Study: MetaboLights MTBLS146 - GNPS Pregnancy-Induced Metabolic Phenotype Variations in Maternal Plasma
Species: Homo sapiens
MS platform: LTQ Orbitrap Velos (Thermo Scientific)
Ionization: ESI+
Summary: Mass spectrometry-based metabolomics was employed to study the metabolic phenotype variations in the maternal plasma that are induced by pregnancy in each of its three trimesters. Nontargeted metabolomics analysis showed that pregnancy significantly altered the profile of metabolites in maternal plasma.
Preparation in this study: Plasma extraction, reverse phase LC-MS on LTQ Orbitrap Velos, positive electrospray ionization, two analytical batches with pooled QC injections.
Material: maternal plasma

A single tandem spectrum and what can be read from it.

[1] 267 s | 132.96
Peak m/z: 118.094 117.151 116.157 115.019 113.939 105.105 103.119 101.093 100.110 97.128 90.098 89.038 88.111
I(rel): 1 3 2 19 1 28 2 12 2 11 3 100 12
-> Reads as inorganic or metal-containing ion. This scan alone may not settle the call. Confidence 0.78.
